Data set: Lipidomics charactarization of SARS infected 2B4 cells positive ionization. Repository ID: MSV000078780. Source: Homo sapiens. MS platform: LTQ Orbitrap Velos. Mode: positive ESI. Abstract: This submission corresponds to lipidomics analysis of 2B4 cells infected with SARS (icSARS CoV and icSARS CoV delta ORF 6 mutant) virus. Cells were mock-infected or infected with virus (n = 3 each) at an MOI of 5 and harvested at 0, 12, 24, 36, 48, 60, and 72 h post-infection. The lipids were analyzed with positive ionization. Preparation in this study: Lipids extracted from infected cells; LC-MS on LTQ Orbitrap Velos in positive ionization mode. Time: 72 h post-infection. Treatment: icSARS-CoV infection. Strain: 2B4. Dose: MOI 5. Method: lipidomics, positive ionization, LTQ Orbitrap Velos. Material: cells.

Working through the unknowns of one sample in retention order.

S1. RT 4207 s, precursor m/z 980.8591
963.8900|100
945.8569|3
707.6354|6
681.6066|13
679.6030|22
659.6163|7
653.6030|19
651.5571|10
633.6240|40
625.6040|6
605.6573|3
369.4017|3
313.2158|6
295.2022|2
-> Tentative composition C63H114NO6+. A better scan would help confirm this.

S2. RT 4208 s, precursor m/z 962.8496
962.8569|100 = precursor
945.8478|40 = C63H111NO4+•
944.7640|5
906.8344|6 = C61H110O4+•
681.6642|3
680.6077|21 = C46H80O3+•
679.6273|14 = C46H81NO2+•
677.6348|4
663.7259|6
658.7300|3
654.6094|3
653.6002|6
652.5627|8 = C43H74NO3+
651.4792|9
649.6514|3
626.5787|5 = C46H74+•
625.6499|3 = C41H85O3+
624.4975|4 = C40H66NO4+
623.5953|3 = C40H79O4+
617.7012|45
615.6235|4
311.2920|3
-> Tentative composition C63H112NO5+. Another ion of the same compound would help confirm this.

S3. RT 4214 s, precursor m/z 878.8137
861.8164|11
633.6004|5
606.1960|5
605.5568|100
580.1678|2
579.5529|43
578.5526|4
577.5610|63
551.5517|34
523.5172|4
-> Tentative composition C55H108NO6+.
